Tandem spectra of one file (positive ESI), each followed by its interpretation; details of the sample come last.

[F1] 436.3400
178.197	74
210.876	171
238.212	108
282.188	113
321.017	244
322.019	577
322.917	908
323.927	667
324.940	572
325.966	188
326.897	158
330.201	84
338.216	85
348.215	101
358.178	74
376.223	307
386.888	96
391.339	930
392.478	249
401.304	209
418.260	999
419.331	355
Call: Ion formula probably C26H46NO4+. Much of the strong signal is not assigned to this ion. Eluted at 4562 s.

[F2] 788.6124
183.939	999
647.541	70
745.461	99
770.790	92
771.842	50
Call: Ion formula probably C44H87NO8P+. Eluted at 4596 s.

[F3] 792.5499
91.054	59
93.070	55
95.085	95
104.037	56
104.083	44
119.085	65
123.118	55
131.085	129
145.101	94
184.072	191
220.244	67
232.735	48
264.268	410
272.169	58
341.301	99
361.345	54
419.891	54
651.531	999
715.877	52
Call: Composition C45H79NO8P+; not identified further. Eluted at 4592 s.

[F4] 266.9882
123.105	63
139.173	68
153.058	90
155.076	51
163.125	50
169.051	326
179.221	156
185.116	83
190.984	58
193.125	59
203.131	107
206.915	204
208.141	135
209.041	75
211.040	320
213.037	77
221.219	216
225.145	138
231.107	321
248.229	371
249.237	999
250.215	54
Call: Likely inorganic or metal-containing ion. This scan alone may not settle the call. Eluted at 4585 s.

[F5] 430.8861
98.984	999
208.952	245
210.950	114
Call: Likely inorganic or metal-containing ion. Eluted at 4551 s.

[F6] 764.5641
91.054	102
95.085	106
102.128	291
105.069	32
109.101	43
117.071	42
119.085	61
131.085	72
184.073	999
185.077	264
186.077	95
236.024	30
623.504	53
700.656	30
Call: Fragments with one fitting formula: 131.085 C10H11+, 119.085 C9H11+, 102.128 C6H16N+, 95.085 C7H11+, 91.054 C7H7+. Formula: undetermined. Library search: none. Eluted at 4601 s.

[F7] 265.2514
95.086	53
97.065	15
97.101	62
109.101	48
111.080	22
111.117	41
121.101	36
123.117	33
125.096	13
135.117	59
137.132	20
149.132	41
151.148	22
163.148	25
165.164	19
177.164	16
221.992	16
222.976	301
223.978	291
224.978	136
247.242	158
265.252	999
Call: Composition C18H33O+; not identified further. Eluted at 4586 s.

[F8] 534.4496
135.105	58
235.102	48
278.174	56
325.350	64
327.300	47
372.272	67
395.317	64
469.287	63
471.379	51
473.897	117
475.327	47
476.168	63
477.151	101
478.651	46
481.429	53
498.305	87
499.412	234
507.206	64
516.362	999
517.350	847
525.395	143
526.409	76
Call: Ion formula probably C33H60NO4+. Much of the strong signal is not assigned to this ion. Eluted at 4558 s.

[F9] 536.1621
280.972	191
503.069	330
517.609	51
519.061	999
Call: Likely siloxane background ion. This scan alone may not settle the call. Eluted at 4604 s.

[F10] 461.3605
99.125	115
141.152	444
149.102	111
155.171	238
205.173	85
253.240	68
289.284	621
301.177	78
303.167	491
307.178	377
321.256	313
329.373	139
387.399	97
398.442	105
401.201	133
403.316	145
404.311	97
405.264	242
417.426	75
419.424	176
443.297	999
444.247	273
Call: Ion formula probably C29H49O4+. This scan alone may not settle the call. Much of the strong signal is not assigned to this ion. Eluted at 4595 s.

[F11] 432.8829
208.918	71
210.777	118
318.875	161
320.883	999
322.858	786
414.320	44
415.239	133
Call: Likely inorganic or metal-containing ion. This scan alone may not settle the call. Eluted at 4567 s.

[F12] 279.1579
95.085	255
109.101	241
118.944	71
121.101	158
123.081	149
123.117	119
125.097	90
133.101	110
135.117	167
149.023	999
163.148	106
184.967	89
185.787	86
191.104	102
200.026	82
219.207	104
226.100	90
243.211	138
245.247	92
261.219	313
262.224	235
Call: C16H23O4+; most likely C16H22O4 as [M+H]+. No structure assigned. Class: Benzene and substituted derivatives. Eluted at 4568 s.
Fragment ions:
95.085 C7H11+ (C9H12O4 lost)
109.101 C8H13+ (C8H10O4 lost)
121.101 C9H13+ (C7H10O4 lost)
123.081 C8H11O+ (C8H12O3 lost)
123.117 C9H15+ (C7H8O4 lost)
133.101 C10H13+ (C6H10O4 lost)
135.117 C10H15+ (C6H8O4 lost)
149.023 C8H5O3+ (C8H18O lost)
163.148 C12H19+ (C4H4O4 lost)

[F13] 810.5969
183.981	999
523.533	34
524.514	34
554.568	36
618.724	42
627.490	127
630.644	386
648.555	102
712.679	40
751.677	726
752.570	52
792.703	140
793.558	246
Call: Ion formula probably C46H85NO8P+. Eluted at 4610 s.

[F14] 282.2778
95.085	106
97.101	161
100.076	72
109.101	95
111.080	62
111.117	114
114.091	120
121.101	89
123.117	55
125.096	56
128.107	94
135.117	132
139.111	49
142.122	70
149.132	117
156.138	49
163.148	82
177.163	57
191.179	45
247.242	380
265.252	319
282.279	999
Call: Tentatively the lipid FA 18:1 amide (C18H35NO, [M+H]+). Eluted at 4573 s.
Fragment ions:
95.085 C7H11+ (C11H25NO lost)
97.101 C7H13+ (C11H23NO lost)
100.076 C5H10NO+ (C13H26 lost)
109.101 C8H13+ (C10H23NO lost)
111.080 C7H11O+ (C11H25N lost)
111.117 C8H15+ (C10H21NO lost)
114.091 C6H12NO+ (C12H24 lost)
121.101 C9H13+ (C9H23NO lost)
123.117 C9H15+ (C9H21NO lost)
125.096 C8H13O+ (C10H23N lost)
128.107 C7H14NO+ (C11H22 lost)
135.117 C10H15+ (C8H21NO lost)
139.111 C9H15O+ (C9H21N lost)
142.122 C8H16NO+ (C10H20 lost)
149.132 C11H17+ (C7H19NO lost)
156.138 C9H18NO+ (C9H18 lost)
247.242 C18H31+ (H2O + NH3 lost)
265.252 C18H33O+ (NH3 lost)
282.279 C18H36NO+ (precursor)

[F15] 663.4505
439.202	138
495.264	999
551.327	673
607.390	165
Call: [M+H]+ of C42H63O4P, probably Tris(2,4-di-tert-butylphenyl)phosphate, CC(C)(C)c1ccc(OP(=O)(Oc2ccc(C(C)(C)C)cc2C(C)(C)C)Oc2ccc(C(C)(C)C)cc2C(C)(C)C)c(C(C)(C)C)c1. Class: Organic phosphoric acids and derivatives. Eluted at 4546 s.
Candidates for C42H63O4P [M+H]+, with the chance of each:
0.80 Tris(2,4-di-tert-butylphenyl)phosphate, CC(C)(C)c1ccc(OP(=O)(Oc2ccc(C(C)(C)C)cc2C(C)(C)C)Oc2ccc(C(C)(C)C)cc2C(C)(C)C)c(C(C)(C)C)c1
0.04 tris(3,5-ditert-butylphenyl) phosphate, CC(C)(C)c1cc(OP(=O)(Oc2cc(C(C)(C)C)cc(C(C)(C)C)c2)Oc2cc(C(C)(C)C)cc(C(C)(C)C)c2)cc(C(C)(C)C)c1
0.16 not listed
Fragment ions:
439.202 C26H32O4P+
495.264 C30H40O4P+ (C12H24 lost)
551.327 C34H48O4P+ (C8H16 lost)
607.390 C38H56O4P+ (C4H8 lost)

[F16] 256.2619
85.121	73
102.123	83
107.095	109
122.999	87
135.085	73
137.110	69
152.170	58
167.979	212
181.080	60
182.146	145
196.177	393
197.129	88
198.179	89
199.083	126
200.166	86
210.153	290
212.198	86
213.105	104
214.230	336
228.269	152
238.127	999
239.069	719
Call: Ion formula probably C16H34NO+. This scan alone may not settle the call. Much of the strong signal is not assigned to this ion. Eluted at 4599 s.

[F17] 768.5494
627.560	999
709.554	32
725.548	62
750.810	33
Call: Ion formula probably C43H79NO8P+. Eluted at 4568 s.
Fragment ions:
725.548 C42H78O7P+ (HNCO lost)

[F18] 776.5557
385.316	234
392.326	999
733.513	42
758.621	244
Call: Ion formula probably C45H79NO7P+. This scan alone may not settle the call. Eluted at 4563 s.
Fragment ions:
392.326 C21H47NO3P+
733.513 C43H74O7P+ (C2H5N lost)

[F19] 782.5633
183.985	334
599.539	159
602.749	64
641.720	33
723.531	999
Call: Composition C42H82NNaO8P+; not identified further. Class: Glycerophospholipids. This scan alone may not settle the call. Eluted at 4571 s.

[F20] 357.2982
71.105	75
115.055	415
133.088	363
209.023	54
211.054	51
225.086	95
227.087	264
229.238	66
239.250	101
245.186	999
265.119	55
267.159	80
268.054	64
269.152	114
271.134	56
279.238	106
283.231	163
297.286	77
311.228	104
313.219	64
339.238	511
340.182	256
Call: Composition C21H41O4+; not identified further. This scan alone may not settle the call. Much of the strong signal is not assigned to this ion. Eluted at 4554 s.

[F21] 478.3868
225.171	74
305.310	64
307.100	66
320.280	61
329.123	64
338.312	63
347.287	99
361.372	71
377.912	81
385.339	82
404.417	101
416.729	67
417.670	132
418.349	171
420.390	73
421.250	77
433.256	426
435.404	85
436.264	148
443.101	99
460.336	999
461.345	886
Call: Ion formula probably C29H52NO4+. This scan alone may not settle the call. Much of the strong signal is not assigned to this ion. Eluted at 4577 s.

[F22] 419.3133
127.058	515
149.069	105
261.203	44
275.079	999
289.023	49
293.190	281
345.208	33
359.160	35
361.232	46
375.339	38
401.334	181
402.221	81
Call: Ion formula probably C26H43O4+. This scan alone may not settle the call. Much of the strong signal is not assigned to this ion. Eluted at 4545 s.

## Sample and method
Sample origin: Mus musculus
Instrument: LTQ Orbitrap Velos
This injection: strain: C57BL/6J; method: LC-MS/MS lipidomics, positive mode, C18 150 mm; treatment: mock (PBS); extract: MPLEx chloroform/methanol, lipid phase; time: 1 days; material: brain cortex
Data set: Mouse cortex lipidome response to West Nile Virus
Tags: omics, lipidomics, WNV
